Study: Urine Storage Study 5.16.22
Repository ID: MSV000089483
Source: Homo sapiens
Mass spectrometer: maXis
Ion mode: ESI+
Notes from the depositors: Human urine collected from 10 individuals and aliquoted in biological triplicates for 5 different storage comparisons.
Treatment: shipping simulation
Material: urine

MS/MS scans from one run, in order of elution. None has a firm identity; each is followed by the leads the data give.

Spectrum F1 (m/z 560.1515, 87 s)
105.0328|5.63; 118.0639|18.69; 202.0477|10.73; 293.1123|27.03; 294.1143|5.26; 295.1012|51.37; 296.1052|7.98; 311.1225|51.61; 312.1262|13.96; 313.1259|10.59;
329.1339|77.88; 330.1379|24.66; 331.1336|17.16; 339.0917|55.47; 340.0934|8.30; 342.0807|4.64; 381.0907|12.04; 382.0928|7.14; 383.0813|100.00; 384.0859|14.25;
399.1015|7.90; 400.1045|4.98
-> Formula candidates: C30H26NO10+ 0.13.

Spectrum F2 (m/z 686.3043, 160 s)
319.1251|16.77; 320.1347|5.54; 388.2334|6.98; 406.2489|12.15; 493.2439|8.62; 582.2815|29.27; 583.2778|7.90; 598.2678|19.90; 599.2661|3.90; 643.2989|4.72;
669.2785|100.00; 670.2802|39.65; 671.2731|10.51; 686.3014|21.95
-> Mass differences fit NH3 to 669.2785. Formula candidates: C38H44N3O9+ 0.21.

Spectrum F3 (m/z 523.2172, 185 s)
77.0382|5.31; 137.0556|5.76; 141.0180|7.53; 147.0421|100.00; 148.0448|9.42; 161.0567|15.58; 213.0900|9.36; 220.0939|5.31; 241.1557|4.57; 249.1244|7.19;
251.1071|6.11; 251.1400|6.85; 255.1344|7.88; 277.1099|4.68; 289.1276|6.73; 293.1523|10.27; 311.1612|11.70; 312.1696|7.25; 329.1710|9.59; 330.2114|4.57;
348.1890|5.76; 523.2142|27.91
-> Ion formula probably C26H35O11+.
Fragment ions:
- 77.0382 C6H5+
- 141.0180 C6H5O4+
- 147.0421 C9H7O2+
- 161.0567 C10H9O2+
- 213.0900 C14H13O2+
- 241.1557 C17H21O+
- 249.1244 C18H17O+
- 251.1071 C17H15O2+
- 251.1400 C18H19O+
- 255.1344 C17H19O2+
- 289.1276 C13H21O7+
- 293.1523 C20H21O2+
- 311.1612 C20H23O3+
- 329.1710 C20H25O4+ loss of C6H10O7
- 523.2142 C26H35O11+ precursor

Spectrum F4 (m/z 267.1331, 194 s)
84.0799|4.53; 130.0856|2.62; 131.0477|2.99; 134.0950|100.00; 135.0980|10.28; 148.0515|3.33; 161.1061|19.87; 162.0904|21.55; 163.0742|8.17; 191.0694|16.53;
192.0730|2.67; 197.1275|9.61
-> Formula candidates: C13H19N2O4+ 0.72. If right, neutral C13H18N2O4, [M+H]+. Assuming C13H19N2O4+: peaks explained: 197.1275 C10H17N2O2+, 191.0694 C11H11O3+, 163.0742 C10H11O2+, 162.0904 C10H12NO+, 161.1061 C10H13N2+, 134.0950 C9H12N+, 84.0799 C5H10N+.

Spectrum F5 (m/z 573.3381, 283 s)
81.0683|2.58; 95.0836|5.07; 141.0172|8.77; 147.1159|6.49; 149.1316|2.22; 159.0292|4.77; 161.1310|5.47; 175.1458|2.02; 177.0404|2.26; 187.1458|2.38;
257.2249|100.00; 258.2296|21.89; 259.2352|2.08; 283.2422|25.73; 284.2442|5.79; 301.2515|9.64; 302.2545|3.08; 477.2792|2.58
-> Formula candidates: C33H49O8+ 0.34.

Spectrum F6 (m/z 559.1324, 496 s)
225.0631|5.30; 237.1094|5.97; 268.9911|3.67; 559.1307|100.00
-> Reads as siloxane background ion. This scan alone may not settle the call.

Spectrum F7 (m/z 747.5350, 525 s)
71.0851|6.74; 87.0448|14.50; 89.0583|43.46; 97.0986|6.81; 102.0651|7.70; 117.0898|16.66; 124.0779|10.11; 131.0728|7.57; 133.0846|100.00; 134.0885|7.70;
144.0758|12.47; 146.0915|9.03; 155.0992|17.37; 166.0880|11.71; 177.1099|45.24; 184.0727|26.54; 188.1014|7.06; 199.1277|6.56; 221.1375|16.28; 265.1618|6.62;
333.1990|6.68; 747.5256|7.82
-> Fragments with one fitting formula: 97.0986 C7H13+, 89.0583 C4H9O2+, 87.0448 C4H7O2+, 71.0851 C5H11+. Often a marker: 89.0583 (polyethylene glycol unit); isomers are possible.

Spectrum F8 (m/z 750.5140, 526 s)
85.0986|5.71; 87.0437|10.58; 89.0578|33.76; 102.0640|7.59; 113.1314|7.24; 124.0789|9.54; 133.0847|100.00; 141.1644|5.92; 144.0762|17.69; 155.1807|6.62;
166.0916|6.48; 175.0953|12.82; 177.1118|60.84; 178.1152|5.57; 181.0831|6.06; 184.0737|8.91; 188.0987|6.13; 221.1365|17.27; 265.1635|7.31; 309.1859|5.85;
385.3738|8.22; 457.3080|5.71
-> Fragments with one fitting formula: 141.1644 C10H21+, 113.1314 C8H17+, 89.0578 C4H9O2+, 87.0437 C4H7O2+, 85.0986 C6H13+. Often a marker: 89.0578 (polyethylene glycol unit); isomers are possible.

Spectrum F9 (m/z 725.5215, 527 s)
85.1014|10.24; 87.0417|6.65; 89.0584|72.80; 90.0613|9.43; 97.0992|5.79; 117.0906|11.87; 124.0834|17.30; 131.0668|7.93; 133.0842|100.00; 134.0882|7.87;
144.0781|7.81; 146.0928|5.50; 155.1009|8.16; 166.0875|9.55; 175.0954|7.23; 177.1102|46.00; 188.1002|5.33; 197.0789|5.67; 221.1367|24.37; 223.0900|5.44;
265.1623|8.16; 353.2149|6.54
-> Fragments with one fitting formula: 97.0992 C7H13+, 89.0584 C4H9O2+, 87.0417 C4H7O2+, 85.1014 C6H13+. Often a marker: 89.0584 (polyethylene glycol unit); isomers are possible.

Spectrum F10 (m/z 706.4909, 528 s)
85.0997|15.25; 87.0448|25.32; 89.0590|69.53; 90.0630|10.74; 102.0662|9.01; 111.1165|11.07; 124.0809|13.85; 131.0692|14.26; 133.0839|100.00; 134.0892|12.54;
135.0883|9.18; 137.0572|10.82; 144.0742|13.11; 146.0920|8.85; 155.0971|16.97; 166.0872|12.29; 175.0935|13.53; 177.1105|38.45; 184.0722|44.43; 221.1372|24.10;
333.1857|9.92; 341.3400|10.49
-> Fragments with one fitting formula: 111.1165 C8H15+, 89.0590 C4H9O2+, 87.0448 C4H7O2+, 85.0997 C6H13+. Often a marker: 89.0590 (polyethylene glycol unit); isomers are possible.

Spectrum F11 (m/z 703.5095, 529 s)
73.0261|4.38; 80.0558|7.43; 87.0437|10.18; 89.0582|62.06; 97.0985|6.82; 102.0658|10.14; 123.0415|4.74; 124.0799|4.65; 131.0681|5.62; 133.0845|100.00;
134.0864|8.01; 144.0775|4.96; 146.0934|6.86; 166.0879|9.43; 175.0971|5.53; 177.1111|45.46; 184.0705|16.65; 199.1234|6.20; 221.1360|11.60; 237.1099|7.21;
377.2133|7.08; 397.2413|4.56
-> Fragments with one fitting formula: 97.0985 C7H13+, 89.0582 C4H9O2+, 87.0437 C4H7O2+. Often a marker: 89.0582 (polyethylene glycol unit); isomers are possible.

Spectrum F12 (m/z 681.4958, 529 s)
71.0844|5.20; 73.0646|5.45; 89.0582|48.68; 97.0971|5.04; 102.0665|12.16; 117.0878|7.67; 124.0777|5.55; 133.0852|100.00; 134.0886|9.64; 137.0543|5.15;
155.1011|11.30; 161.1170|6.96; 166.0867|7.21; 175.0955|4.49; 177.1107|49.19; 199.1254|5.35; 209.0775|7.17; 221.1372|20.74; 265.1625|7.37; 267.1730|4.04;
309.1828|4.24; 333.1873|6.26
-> Fragments with one fitting formula: 89.0582 C4H9O2+, 71.0844 C5H11+. Often a marker: 89.0582 (polyethylene glycol unit); isomers are possible.

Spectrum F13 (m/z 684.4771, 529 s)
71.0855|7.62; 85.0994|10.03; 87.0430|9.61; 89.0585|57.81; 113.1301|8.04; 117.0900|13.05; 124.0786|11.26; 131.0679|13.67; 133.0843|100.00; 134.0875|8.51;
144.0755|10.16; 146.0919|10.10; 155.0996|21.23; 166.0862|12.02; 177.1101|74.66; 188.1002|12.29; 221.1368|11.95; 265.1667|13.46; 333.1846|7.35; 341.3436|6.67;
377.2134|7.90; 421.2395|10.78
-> Fragments with one fitting formula: 113.1301 C8H17+, 89.0585 C4H9O2+, 87.0430 C4H7O2+, 85.0994 C6H13+, 71.0855 C5H11+. Often a marker: 89.0585 (polyethylene glycol unit); isomers are possible.

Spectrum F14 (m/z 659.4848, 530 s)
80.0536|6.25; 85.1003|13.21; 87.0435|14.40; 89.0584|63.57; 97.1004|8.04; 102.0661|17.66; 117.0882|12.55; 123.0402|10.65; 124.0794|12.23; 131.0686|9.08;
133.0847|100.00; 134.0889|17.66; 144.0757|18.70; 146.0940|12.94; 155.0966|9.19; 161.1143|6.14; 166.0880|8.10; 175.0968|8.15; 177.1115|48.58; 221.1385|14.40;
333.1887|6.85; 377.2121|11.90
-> Fragments with one fitting formula: 97.1004 C7H13+, 89.0584 C4H9O2+, 87.0435 C4H7O2+, 85.1003 C6H13+. Often a marker: 89.0584 (polyethylene glycol unit); isomers are possible.

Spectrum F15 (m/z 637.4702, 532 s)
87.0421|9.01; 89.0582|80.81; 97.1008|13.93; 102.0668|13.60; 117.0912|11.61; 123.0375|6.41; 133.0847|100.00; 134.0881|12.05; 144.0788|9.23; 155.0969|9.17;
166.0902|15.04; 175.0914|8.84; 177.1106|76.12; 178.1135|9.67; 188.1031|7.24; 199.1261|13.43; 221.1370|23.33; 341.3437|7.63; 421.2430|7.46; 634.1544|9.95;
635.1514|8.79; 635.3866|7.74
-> Fragments with one fitting formula: 97.1008 C7H13+, 89.0582 C4H9O2+, 87.0421 C4H7O2+. Often a marker: 89.0582 (polyethylene glycol unit); isomers are possible.

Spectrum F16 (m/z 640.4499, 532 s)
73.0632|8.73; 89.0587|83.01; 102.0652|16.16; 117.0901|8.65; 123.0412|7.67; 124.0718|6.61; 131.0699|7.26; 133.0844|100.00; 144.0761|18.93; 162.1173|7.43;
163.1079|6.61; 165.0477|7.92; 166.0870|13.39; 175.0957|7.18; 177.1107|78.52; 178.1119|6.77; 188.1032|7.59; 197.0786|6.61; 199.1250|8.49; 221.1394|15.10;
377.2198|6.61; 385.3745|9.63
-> Fragments with one fitting formula: 89.0587 C4H9O2+. Often a marker: 89.0587 (polyethylene glycol unit); isomers are possible.

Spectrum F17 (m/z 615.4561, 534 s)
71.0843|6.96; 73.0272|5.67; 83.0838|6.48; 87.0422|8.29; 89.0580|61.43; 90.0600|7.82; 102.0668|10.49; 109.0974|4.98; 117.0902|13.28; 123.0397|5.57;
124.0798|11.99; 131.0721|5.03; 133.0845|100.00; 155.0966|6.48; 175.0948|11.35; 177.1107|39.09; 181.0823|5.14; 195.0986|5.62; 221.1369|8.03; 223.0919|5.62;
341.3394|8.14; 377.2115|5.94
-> Fragments with one fitting formula: 89.0580 C4H9O2+, 87.0422 C4H7O2+, 83.0838 C6H11+, 73.0272 C3H5O2+, 71.0843 C5H11+. Often a marker: 89.0580 (polyethylene glycol unit); isomers are possible. Formula candidates: C33H63N2O8+ 0.21.

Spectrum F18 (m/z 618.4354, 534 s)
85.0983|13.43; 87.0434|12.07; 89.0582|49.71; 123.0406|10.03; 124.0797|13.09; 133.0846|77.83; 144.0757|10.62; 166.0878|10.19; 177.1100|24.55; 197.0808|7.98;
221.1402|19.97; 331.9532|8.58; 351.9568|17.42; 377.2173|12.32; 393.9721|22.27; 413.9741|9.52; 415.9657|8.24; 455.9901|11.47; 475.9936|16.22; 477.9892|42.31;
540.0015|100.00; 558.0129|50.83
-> Fragments with one fitting formula: 89.0582 C4H9O2+, 87.0434 C4H7O2+. Often a marker: 89.0582 (polyethylene glycol unit); isomers are possible.

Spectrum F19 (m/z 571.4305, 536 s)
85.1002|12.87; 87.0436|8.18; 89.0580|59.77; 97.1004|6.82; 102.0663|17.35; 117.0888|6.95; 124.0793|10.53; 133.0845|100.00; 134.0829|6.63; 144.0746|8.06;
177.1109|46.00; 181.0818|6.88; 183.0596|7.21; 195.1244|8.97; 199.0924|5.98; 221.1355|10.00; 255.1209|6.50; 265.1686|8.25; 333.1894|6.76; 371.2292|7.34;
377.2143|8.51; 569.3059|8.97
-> Fragments with one fitting formula: 97.1004 C7H13+, 89.0580 C4H9O2+, 87.0436 C4H7O2+, 85.1002 C6H13+. Often a marker: 89.0580 (polyethylene glycol unit); isomers are possible. Formula candidates: C31H59N2O7+ 0.21.

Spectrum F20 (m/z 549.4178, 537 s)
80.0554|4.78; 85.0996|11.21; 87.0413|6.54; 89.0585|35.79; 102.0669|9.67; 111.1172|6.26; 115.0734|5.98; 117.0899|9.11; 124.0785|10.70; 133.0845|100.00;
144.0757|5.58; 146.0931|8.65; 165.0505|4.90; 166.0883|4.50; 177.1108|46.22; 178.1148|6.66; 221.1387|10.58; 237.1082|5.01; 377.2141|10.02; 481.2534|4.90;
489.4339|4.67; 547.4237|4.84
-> Fragments with one fitting formula: 111.1172 C8H15+, 89.0585 C4H9O2+, 85.0996 C6H13+. Often a marker: 89.0585 (polyethylene glycol unit); isomers are possible.
